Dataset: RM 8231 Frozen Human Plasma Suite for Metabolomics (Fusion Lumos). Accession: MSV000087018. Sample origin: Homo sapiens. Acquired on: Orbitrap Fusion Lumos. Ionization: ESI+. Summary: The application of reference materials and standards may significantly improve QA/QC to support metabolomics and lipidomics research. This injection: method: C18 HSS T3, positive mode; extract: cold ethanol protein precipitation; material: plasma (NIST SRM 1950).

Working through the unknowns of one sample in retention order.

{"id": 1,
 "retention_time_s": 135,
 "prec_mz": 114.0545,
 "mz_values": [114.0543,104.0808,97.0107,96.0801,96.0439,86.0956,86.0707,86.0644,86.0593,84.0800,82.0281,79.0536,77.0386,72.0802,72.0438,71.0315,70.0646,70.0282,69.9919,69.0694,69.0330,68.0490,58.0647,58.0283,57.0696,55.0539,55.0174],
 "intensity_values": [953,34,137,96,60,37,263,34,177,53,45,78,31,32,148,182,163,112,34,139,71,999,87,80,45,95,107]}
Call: C5H8NO2+; most likely C5H7NO2 as [M+H]+. No structure assigned.
Annotated peaks: 55.0174 C3H3O+ (loss of C2H5NO); 55.0539 C4H7+ (loss of CHNO2); 58.0283 C2H4NO+ (loss of C3H4O); 58.0647 C3H8N+ (loss of C2O2); 68.0490 C4H6N+ (loss of CH2O2); 69.0330 C4H5O+ (loss of CH3NO); 70.0282 C3H4NO+ (loss of C2H4O); 70.0646 C4H8N+ (loss of CO2); 72.0438 C3H6NO+ (loss of C2H2O); 82.0281 C4H4NO+ (loss of CH4O); 86.0593 C4H8NO+ (loss of CO); 96.0439 C5H6NO+ (loss of H2O); 114.0543 C5H8NO2+ precursor

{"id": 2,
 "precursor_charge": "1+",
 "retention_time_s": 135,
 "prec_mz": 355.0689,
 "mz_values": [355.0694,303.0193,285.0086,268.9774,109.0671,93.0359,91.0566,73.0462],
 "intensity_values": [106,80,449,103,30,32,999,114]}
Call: Likely siloxane background ion.

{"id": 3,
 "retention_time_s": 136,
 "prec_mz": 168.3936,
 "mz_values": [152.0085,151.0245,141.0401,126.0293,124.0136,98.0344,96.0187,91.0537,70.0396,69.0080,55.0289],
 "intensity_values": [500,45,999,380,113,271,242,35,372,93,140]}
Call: Unassigned.

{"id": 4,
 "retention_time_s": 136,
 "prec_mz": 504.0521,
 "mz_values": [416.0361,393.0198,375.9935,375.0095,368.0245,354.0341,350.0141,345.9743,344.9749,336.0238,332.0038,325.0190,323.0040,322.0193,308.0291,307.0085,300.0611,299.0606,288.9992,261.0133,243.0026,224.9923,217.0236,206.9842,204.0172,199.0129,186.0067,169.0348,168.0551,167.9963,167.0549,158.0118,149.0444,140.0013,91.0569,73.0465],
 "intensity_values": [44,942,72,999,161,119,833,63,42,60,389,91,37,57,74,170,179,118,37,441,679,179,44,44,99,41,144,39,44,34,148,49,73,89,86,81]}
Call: Likely siloxane background ion. A better scan would help confirm this.

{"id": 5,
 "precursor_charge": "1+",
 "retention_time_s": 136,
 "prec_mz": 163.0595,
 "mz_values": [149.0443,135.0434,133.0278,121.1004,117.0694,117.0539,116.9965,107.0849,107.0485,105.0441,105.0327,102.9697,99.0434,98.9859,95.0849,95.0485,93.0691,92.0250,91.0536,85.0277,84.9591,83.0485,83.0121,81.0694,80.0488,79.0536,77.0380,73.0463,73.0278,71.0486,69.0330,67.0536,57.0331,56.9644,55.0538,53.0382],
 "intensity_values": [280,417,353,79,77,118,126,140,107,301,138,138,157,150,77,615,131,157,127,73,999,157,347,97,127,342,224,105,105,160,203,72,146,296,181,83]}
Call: Ion formula probably C6H11O5+.

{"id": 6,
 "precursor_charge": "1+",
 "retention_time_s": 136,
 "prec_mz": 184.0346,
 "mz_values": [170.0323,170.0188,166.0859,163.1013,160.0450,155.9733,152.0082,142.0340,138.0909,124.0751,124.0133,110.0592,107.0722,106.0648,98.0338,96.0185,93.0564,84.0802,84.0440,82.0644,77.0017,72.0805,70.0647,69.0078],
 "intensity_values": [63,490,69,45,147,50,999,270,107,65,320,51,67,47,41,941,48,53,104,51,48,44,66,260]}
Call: C6H6N3O4+; most likely C6H5N3O4 as [M+H]+. No structure assigned.
Annotated peaks: 69.0078 C2HN2O+ (loss of C4H5NO3); 84.0440 C4H6NO+ (loss of C2N2O3); 96.0185 C3H2N3O+ (loss of C3H4O3); 98.0338 C3H4N3O+ (loss of C3H2O3); 124.0133 C4H2N3O2+ (loss of C2H4O2); 170.0188 C5H4N3O4+ (loss of CH2)

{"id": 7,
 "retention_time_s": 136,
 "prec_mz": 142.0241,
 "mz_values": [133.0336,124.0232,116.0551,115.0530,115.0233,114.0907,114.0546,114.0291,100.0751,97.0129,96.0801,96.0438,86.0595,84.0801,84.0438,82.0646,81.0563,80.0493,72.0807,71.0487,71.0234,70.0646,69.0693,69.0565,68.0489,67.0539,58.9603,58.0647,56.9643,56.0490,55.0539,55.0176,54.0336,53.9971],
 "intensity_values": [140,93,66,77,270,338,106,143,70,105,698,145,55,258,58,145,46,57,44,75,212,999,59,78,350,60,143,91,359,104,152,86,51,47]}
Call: Losses from the precursor: CO to 114.0291. Low-mass fragments fit 71.0487 C4H7O+, 71.0234 C2H3N2O+, 54.0336 C3H4N+.

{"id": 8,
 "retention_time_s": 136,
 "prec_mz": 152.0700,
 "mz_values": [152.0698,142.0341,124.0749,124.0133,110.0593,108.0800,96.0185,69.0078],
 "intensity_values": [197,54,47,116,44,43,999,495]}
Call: The ion is C8H10NO2+. A better scan would help confirm this. Some main peaks are unassigned, so the spectrum may be mixed.

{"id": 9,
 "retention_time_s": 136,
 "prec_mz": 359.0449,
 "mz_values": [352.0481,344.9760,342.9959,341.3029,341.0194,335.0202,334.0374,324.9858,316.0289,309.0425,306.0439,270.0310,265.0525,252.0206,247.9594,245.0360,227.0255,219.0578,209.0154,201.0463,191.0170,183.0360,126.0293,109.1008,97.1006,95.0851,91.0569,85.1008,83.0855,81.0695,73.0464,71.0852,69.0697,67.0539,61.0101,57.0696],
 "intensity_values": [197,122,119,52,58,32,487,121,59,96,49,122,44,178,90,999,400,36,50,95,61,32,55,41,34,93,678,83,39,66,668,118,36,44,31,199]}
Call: Ion formula probably C10H8N8NaO6+. This ion alone may not settle the call.

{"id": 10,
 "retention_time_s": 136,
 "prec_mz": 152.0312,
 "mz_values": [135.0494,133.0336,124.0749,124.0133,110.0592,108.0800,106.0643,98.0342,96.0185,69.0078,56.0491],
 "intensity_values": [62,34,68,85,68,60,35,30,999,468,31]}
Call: The ion is C5H7NNaO3+. This ion alone may not settle the call.

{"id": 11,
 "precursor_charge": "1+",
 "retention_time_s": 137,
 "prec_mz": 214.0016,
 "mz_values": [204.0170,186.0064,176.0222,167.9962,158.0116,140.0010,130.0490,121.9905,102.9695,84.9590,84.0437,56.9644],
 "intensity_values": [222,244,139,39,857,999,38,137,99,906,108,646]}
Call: Probably not a sample metabolite as such: calcium adduct ion, CaC6H8NO5+.

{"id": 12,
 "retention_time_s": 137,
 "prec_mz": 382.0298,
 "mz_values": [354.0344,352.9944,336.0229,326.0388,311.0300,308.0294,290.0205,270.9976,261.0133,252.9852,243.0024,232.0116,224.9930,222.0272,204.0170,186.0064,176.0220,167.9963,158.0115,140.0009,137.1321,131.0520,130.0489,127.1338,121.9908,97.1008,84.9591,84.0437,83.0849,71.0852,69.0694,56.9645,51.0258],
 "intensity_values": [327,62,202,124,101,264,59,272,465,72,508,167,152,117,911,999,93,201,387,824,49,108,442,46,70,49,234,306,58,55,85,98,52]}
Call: Losses from the precursor: CO to 354.0344, CH2O2 to 336.0229, C2H2O3 to 308.0294. Low-mass fragments fit 130.0489 C5H8NO3+, 84.0437 C4H6NO+, 83.0849 C6H11+, 71.0852 C5H11+, 69.0694 C5H9+. Possible markers: 84.0437 (glutamate or glutamine fragment).

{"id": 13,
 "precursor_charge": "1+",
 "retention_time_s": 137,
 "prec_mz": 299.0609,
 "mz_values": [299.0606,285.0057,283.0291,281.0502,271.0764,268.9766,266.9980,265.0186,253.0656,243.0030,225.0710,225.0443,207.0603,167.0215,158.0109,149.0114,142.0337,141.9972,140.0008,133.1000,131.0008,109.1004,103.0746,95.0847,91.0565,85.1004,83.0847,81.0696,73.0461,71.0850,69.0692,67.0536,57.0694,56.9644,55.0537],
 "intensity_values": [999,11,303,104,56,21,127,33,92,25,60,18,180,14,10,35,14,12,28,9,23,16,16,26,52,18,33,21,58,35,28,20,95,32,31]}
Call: Losses from the precursor: H2O to 281.0502. Low-mass fragments fit 95.0847 C7H11+, 85.1004 C6H13+, 83.0847 C6H11+, 81.0696 C6H9+, 71.0850 C5H11+, 69.0692 C5H9+, 67.0536 C5H7+, 57.0694 C4H9+, 55.0537 C4H7+.

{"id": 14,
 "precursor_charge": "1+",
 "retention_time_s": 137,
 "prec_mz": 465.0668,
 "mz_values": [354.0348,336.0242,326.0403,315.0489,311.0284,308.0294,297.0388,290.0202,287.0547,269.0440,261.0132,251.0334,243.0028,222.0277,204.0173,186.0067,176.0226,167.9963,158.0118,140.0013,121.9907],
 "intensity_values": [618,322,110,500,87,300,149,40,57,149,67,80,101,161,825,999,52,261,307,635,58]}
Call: Losses from the precursor: C5H7NO3 to 336.0242.

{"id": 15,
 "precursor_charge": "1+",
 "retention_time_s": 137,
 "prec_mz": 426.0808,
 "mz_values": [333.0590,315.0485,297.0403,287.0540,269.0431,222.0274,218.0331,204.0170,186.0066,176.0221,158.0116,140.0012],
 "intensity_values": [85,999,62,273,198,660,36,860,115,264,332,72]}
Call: Likely metal adduct ion.

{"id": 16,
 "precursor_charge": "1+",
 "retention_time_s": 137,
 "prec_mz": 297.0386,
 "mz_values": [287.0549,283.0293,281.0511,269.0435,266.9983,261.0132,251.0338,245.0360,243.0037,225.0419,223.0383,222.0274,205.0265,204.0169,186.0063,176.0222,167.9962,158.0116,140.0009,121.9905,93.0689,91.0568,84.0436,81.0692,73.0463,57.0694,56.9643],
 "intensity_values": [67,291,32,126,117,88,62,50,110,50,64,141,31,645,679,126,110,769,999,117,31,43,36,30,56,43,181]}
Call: Probably not a sample metabolite as such: calcium adduct ion, CaC10H13N2O6+.
